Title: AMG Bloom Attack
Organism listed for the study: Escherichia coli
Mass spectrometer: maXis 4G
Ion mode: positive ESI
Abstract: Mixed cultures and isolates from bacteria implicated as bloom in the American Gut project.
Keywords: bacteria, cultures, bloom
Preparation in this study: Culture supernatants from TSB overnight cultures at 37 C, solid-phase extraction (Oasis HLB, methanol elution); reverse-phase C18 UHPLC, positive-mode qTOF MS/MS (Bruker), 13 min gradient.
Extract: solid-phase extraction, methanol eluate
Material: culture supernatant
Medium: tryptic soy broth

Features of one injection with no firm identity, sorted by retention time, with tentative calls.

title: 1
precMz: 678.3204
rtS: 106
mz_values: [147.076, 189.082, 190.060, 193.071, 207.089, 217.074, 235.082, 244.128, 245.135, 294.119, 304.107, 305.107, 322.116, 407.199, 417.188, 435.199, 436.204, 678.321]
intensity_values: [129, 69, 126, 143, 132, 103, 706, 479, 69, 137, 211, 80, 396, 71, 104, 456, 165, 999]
annotation: ["C5H11N2O3+", null, null, null, "C14H11N2+", "C15H9N2+", null, null, "C8H17N6O3+", null, null, null, null, null, null, null, null, "C29H44N9O10+ (precursor)"]
ID: Best ion formula, uncertain: C29H44N9O10+. Estimated probability 0.84.

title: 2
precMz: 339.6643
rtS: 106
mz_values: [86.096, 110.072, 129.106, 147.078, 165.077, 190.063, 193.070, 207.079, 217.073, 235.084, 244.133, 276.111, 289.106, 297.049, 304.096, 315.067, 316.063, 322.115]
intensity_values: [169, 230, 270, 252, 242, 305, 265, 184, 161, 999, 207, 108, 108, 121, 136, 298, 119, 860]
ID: Fragments with one fitting formula: 86.096 C5H12N+.

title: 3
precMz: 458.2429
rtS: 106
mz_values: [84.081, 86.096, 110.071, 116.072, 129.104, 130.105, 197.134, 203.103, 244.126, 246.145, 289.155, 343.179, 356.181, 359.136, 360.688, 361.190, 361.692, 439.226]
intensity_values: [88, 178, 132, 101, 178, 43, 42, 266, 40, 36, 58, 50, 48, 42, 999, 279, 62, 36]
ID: Fragments with one fitting formula: 116.072 C5H10NO2+, 86.096 C5H12N+, 84.081 C5H10N+.

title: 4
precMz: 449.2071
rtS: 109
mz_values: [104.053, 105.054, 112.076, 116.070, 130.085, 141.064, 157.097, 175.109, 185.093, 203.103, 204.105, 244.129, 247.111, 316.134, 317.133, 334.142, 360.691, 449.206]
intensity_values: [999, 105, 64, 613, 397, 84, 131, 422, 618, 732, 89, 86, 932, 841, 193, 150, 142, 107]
annotation: ["C4H10NS+", null, "C6H10NO+", "C5H10NO2+", "C6H12NO2+", null, "C7H13N2O2+", "C7H15N2O3+", "C8H13N2O3+", "C8H15N2O4+", null, "C10H18N3O4+", "C10H19N2O3S+", "C13H22N3O4S+", null, null, null, "C18H33N4O7S+ (precursor)"]
ID: Likely CSCCC(NC(=O)C(NC(=O)C(N)C(C)O)C(C)O)C(=O)N1CCCC1C(=O)O or a close isomer (C18H32N4O7S, [M+H]+). Estimated probability 0.78.
Possible structures for C18H32N4O7S [M+H]+ (probability): CSCCC(NC(=O)C(NC(=O)C(N)C(C)O)C(C)O)C(=O)N1CCCC1C(=O)O 78% | something else 22%

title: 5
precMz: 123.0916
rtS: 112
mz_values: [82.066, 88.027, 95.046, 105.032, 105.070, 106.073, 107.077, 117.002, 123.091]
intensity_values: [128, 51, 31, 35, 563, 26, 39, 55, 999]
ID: The ion is C7H11N2+. This scan alone may not settle the call.

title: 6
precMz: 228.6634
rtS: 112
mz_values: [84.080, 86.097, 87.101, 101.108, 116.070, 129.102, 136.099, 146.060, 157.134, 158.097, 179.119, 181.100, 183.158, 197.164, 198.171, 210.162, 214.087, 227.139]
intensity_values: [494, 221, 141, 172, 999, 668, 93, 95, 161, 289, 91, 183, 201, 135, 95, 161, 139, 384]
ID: Unknown.

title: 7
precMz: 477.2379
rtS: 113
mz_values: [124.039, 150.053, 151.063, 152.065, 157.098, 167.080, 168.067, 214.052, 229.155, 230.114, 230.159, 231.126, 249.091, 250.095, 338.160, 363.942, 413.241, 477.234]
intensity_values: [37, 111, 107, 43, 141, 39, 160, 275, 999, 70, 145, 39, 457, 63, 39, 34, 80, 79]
annotation: [null, null, null, null, "C7H13N2O2+", null, null, "C9H12NO3S+", "C11H21N2O3+", "C9H16N3O4+", null, null, null, null, null, null, null, "C20H37N4O7S+ (precursor)"]
ID: Likely formula C20H36N4O7S ([M+H]+, ion C20H37N4O7S+). Estimated probability 0.89.
Possible structures for C20H36N4O7S [M+H]+ (probability): CCC(C)C(NC(=O)C1CCCN1C(=O)C(CCS(C)=O)NC(=O)C(N)C(C)O)C(=O)O (in silico) 8% | CC(C)CC(NC(=O)C1CCCN1C(=O)C(CCS(C)=O)NC(=O)C(N)C(C)O)C(=O)O (in silico) 3% | something else 89%

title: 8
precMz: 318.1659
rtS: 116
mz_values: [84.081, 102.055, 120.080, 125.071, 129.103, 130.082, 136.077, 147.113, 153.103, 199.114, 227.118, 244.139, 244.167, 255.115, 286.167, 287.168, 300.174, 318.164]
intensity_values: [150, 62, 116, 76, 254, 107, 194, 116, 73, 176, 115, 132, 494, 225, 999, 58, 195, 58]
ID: The ion is C13H24N3O6+. Possibly formed in the source. Some main peaks are unassigned, so the spectrum may be mixed.

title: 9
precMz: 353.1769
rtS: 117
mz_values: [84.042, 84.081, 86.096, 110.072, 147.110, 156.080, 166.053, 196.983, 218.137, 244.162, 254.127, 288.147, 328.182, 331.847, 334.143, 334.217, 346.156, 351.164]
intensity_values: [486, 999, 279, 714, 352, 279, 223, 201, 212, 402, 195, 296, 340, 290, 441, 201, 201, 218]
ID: Fragments with one fitting formula: 86.096 C5H12N+, 84.081 C5H10N+.

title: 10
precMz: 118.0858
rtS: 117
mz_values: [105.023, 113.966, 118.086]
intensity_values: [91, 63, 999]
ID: Best ion formula, uncertain: C5H12NO2+. This scan alone may not settle the call.

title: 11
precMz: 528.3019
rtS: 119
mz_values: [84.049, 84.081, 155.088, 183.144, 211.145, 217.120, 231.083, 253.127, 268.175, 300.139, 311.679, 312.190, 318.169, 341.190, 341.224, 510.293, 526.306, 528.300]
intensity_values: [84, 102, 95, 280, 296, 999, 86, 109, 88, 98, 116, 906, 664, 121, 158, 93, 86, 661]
annotation: [null, "C5H10N+", null, null, "C11H19N2O2+", null, "C5H15N2O8+", null, null, "C9H22N3O8+", null, "C15H26N3O4+", "C18H24NO4+", "C13H29N2O8+", null, "C24H40N5O7+ (loss of H2O)", null, "C24H42N5O8+ (precursor)"]
ID: Likely formula C24H41N5O8 ([M+H]+, ion C24H42N5O8+). This scan alone may not settle the call. Estimated probability 0.93.
Possible structures for C24H41N5O8 [M+H]+ (probability): CC(C)CC(NC(=O)C1CCCN1)C(=O)NC(C(=O)N1CCCC1C(=O)NC(C(=O)O)C(C)O)C(C)O (in silico) 11% | CCC(C)C(NC(=O)C1CCCN1)C(=O)NC(C(=O)N1CCCC1C(=O)NC(C(=O)O)C(C)O)C(C)O (in silico) 4% | something else 85%

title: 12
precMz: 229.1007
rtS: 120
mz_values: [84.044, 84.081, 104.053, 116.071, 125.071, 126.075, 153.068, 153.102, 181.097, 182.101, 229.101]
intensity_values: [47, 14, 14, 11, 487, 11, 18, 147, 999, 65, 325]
annotation: ["C4H6NO+", null, null, null, "C6H9N2O+", null, null, "C8H13N2O+ (loss of C2H4OS)", "C9H13N2O2+ (loss of CH4S)", null, "C10H17N2O2S+ (precursor)"]
ID: Tentatively cyclo(methionylpropyl), CSCCC1NC(=O)C2CCCN2C1=O or a related isomer (C10H16N2O2S, [M+H]+). Estimated probability 0.60.
Possible structures for C10H16N2O2S [M+H]+ (probability): cyclo(methionylpropyl), CSCCC1NC(=O)C2CCCN2C1=O 60% | something else 40%

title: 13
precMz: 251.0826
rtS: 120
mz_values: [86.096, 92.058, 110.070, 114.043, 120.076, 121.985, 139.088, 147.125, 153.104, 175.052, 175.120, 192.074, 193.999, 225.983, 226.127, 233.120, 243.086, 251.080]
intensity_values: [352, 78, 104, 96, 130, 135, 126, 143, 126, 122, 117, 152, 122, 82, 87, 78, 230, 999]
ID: The ion is C10H16N2NaO2S+. This ion alone may not settle the call.

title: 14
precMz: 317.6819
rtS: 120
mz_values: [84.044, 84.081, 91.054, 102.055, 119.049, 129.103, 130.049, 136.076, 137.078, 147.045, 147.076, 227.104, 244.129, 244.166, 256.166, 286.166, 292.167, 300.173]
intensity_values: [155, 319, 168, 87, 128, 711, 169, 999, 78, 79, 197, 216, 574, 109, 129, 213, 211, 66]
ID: Fragments with one fitting formula: 102.055 C4H8NO2+, 84.081 C5H10N+.

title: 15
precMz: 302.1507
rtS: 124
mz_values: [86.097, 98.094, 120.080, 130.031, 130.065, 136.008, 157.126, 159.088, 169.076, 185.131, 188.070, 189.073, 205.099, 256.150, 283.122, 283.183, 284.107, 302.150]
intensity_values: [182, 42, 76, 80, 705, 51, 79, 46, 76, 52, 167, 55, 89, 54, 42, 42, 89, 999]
annotation: ["C5H12N+", null, "C8H10N+", null, "C9H8N+", null, null, null, "C11H9N2+", "C14H17+", "C11H10NO2+", null, null, null, null, null, null, "C16H20N3O3+ (precursor)"]
ID: Likely formula C16H19N3O3 ([M+H]+, ion C16H20N3O3+). This scan alone may not settle the call. Estimated probability 0.78.
